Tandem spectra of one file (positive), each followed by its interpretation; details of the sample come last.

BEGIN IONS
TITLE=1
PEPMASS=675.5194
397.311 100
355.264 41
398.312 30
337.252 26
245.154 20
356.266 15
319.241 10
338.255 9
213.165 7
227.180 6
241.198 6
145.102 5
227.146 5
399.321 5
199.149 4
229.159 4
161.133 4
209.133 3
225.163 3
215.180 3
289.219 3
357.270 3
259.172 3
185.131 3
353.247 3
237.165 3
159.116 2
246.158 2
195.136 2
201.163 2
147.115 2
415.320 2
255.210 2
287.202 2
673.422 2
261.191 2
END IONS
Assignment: Tentative composition C41H71O7+. tR 6.2 min.
Peaks:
397.311 = C27H41O2+
355.264 = C24H35O2+
337.252 = C24H33O+
319.241 = C24H31+
245.154 = C16H21O2+
227.180 = C17H23+
213.165 = C16H21+
199.149 = C15H19+
145.102 = C11H13+

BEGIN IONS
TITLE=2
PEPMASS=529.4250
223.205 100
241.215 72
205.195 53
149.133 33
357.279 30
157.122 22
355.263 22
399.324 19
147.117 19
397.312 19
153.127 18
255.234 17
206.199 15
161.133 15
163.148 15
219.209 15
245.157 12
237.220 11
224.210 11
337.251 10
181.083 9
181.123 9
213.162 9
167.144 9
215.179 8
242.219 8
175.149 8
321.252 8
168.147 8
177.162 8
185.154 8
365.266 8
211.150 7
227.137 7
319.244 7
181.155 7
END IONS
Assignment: Tentative composition C34H57O4+. tR 6.3 min.
Peaks:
397.312 = C27H41O2+ (loss of C7H16O2)
357.279 = C24H37O2+ (loss of C10H20O2)
355.263 = C24H35O2+ (loss of C10H22O2)
241.215 = C15H29O2+
223.205 = C15H27O+
215.179 = C16H23+
205.195 = C15H25+
185.154 = C11H21O2+
181.123 = C11H17O2+
175.149 = C13H19+
167.144 = C11H19O+
163.148 = C12H19+
161.133 = C12H17+
157.122 = C9H17O2+
153.127 = C10H17O+
149.133 = C11H17+
147.117 = C11H15+

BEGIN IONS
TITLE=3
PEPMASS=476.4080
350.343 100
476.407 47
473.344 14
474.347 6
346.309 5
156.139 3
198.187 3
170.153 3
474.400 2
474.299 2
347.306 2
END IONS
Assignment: Likely formula C28H55NO3 ([M+Na]+, ion C28H55NNaO3+). Likely class: Fatty Acyls. Another ion of the same compound would help confirm this. tR 6.4 min.
Peaks:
476.407 = precursor
350.343 = C23H44NO+ (loss of C5H11NaO2)
346.309 = C21H41NNaO+ (loss of C7H14O2)

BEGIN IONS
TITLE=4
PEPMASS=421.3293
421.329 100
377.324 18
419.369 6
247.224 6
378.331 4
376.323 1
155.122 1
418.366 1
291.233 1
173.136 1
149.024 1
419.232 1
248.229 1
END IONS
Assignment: Ion formula C24H46NaO4+; adduct and structure open. Another ion of the same compound would help confirm this. tR 6.5 min.

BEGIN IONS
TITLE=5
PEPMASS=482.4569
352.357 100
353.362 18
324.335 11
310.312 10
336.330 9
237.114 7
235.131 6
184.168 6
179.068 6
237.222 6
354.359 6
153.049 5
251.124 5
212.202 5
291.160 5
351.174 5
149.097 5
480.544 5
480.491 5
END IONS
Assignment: Likely formula C30H59NO3 ([M+H]+, ion C30H60NO3+). Likely class: Fatty Acyls. A better scan would help confirm this. tR 6.5 min.
Possible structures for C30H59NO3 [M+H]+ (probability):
0.15 CCCCCCCCCCCCCCCC(=O)OCCNC(=O)CCCCCCCCCCC (in silico)
0.85 none of these
Peaks:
352.357 = C23H46NO+ (loss of C7H14O2)
310.312 = C20H40NO+ (loss of C10H20O2)
237.222 = C16H29O+
212.202 = C13H26NO+
149.097 = C10H13O+

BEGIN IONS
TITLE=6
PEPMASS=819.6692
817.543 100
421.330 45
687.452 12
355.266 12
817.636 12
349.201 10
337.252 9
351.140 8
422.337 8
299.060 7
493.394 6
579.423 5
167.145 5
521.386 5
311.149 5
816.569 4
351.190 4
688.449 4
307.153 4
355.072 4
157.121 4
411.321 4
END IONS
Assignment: Tentative composition C48H92NaO8+. A better scan would help confirm this. tR 6.5 min.

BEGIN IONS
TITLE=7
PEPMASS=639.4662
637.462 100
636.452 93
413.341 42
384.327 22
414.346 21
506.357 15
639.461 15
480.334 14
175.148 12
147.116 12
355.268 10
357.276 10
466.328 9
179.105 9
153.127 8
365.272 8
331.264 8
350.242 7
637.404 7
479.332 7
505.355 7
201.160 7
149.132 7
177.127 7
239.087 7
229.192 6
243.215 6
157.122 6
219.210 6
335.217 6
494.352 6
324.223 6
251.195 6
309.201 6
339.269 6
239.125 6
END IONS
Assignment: By mass alone: 149.132 C11H17+, 147.116 C11H15+. tR 6.5 min.

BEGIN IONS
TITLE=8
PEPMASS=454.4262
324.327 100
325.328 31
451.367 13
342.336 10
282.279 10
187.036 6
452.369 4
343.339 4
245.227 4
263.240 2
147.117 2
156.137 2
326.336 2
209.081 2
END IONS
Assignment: Tentative composition C28H56NO3+. tR 6.7 min.
Peaks:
342.336 = C21H44NO2+ (loss of C7H12O)
324.327 = C21H42NO+ (loss of C7H14O2)
282.279 = C18H36NO+ (loss of C10H20O2)

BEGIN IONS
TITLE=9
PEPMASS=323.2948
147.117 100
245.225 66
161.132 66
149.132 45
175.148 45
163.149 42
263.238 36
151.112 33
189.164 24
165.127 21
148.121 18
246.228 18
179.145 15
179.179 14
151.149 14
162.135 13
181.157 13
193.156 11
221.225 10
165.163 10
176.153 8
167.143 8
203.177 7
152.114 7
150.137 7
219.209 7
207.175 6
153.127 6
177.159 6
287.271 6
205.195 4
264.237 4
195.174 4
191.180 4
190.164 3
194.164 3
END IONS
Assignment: A weak lead: FA 18:2 ester of isopropanol, C21H38O2, [M+H]+. tR 6.8 min.
Peaks:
263.238 = C18H31O+ (loss of C3H8O)
207.175 = C14H23O+ (loss of C7H16O)
205.195 = C15H25+ (loss of C6H14O2)
179.179 = C13H23+ (loss of C8H16O2)
175.148 = C13H19+ (loss of C8H20O2)
167.143 = C11H19O+ (loss of C10H20O)
165.163 = C12H21+ (loss of C9H18O2)
165.127 = C11H17O+ (loss of C10H22O)
163.149 = C12H19+ (loss of C9H20O2)
161.132 = C12H17+ (loss of C9H22O2)
153.127 = C10H17O+ (loss of C11H22O)
151.149 = C11H19+ (loss of C10H20O2)
151.112 = C10H15O+ (loss of C11H24O)
149.132 = C11H17+ (loss of C10H22O2)
147.117 = C11H15+ (loss of C10H24O2)

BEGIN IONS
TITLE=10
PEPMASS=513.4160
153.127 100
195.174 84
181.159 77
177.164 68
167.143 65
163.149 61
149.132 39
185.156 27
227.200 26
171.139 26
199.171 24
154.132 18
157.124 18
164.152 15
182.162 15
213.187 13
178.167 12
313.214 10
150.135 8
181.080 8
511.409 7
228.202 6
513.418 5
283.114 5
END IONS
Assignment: Likely formula C30H56O6 ([M+H]+, ion C30H57O6+). Likely class: Fatty Acyls. tR 6.9 min.
Peaks:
513.418 = precursor
227.200 = C14H27O2+
195.174 = C13H23O+
181.159 = C12H21O+
177.164 = C13H21+
167.143 = C11H19O+
163.149 = C12H19+
157.124 = C9H17O2+
153.127 = C10H17O+
149.132 = C11H17+

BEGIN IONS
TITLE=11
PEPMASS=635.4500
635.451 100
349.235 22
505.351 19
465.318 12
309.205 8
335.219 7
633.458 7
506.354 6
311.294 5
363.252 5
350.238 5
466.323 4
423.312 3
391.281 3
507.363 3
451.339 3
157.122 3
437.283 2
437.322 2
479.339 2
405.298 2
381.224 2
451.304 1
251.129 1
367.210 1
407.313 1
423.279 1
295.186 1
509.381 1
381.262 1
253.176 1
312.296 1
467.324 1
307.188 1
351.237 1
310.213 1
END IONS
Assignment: Likely formula C35H64O8 ([M+Na]+, ion C35H64NaO8+). tR 6.9 min.
Peaks:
635.451 = precursor
509.381 = C28H54NaO6+ (loss of C7H10O2)
505.351 = C28H50NaO6+ (loss of C7H14O2)
479.339 = C28H47O6+ (loss of C7H17NaO2)
465.318 = C25H46NaO6+ (loss of C10H18O2)
451.339 = C25H48NaO5+ (loss of C10H16O3)
451.304 = C24H44NaO6+ (loss of C11H20O2)
423.312 = C25H43O5+
407.313 = C23H44NaO4+
405.298 = C23H42NaO4+
391.281 = C22H40NaO4+
381.262 = C20H38NaO5+
381.224 = C19H34NaO6+
367.210 = C18H32NaO6+
349.235 = C19H34NaO4+
335.219 = C18H32NaO4+
311.294 = C20H39O2+
251.129 = C14H19O4+
157.122 = C9H17O2+

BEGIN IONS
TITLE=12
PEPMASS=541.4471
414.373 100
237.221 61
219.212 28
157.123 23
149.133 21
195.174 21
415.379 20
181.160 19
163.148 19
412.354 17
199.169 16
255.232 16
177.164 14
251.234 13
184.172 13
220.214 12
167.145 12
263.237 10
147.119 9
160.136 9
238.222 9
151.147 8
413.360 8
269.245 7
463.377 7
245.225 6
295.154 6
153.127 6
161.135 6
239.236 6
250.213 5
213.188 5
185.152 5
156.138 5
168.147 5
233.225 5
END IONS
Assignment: Tentative composition C32H61O6+. Likely class: Fatty Acyls. tR 6.9 min.
Possible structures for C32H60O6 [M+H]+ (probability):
0.18 2-(8-carboxyoctanoyloxy)tricosanoic acid, CCCCCCCCCCCCCCCCCCCCCC(OC(=O)CCCCCCCC(=O)O)C(=O)O
0.04 12-(1-octadecanoyloxyethoxy)-12-oxododecanoic acid, CCCCCCCCCCCCCCCCCC(=O)OC(C)OC(=O)CCCCCCCCCCC(=O)O
0.78 none of these
Peaks:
463.377 = C29H51O4+ (loss of C3H10O2)
263.237 = C18H31O+
255.232 = C16H31O2+
237.221 = C16H29O+
219.212 = C16H27+
199.169 = C12H23O2+
195.174 = C13H23O+
177.164 = C13H21+
163.148 = C12H19+
157.123 = C9H17O2+
153.127 = C10H17O+
149.133 = C11H17+

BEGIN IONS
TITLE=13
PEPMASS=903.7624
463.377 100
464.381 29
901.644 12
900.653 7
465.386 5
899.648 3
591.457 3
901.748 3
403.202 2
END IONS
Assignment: [2M+Na]+ of C27H52O4; a weak lead is 9-octadecan-9-yloxy-9-oxononanoic acid, CCCCCCCCCC(CCCCCCCC)OC(=O)CCCCCCCC(=O)O or something close to it. Another ion of the same compound would help confirm this. tR 7.0 min.

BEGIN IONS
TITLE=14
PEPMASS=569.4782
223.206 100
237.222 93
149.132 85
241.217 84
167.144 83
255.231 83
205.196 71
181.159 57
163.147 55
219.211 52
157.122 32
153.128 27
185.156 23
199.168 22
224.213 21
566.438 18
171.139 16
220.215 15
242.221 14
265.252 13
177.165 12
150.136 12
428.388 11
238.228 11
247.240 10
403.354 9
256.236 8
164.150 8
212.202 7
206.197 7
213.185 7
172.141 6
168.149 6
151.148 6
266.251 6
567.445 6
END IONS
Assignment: Likely formula C34H64O6 ([M+H]+, ion C34H65O6+). Likely class: Fatty Acyls. tR 7.0 min.
Peaks:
265.252 = C18H33O+
255.231 = C16H31O2+
241.217 = C15H29O2+
237.222 = C16H29O+
223.206 = C15H27O+
219.211 = C16H27+
213.185 = C13H25O2+
205.196 = C15H25+
181.159 = C12H21O+
171.139 = C10H19O2+
167.144 = C11H19O+
157.122 = C9H17O2+
153.128 = C10H17O+
151.148 = C11H19+
149.132 = C11H17+

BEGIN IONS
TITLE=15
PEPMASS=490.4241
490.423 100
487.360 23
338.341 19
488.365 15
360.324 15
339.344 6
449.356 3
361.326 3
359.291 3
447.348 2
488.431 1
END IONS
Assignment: Ion formula C29H57NNaO3+; adduct and structure open. Another ion of the same compound would help confirm this. tR 7.0 min.

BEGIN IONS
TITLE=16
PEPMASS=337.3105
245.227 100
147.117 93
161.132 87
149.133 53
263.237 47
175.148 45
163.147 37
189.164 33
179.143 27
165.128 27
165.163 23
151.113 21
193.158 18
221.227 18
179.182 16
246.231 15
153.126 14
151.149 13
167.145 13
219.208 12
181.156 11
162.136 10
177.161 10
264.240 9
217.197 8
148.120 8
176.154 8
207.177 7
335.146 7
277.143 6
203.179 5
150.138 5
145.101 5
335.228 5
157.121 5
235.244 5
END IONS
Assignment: Likely formula C22H40O2 ([M+H]+, ion C22H41O2+). Likely class: Fatty Acyls. tR 7.0 min.
Peaks:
263.237 = C18H31O+ (loss of C4H10O)
221.227 = C16H29+ (loss of C6H12O2)
193.158 = C13H21O+ (loss of C9H20O)
179.143 = C12H19O+ (loss of C10H22O)
175.148 = C13H19+ (loss of C9H22O2)
165.128 = C11H17O+ (loss of C11H24O)
161.132 = C12H17+ (loss of C10H24O2)
151.149 = C11H19+ (loss of C11H22O2)
149.133 = C11H17+ (loss of C11H24O2)
147.117 = C11H15+ (loss of C11H26O2)
145.101 = C11H13+ (loss of C11H28O2)

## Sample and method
Mass spectrometer: maXis
Material: synthetic acyl ester mixture with fatty acid C7:0
Method: LC-MS/MS, maXis Q-ToF, positive mode
Run type: standard
Data set: Synthetic mixtures of acyl esters
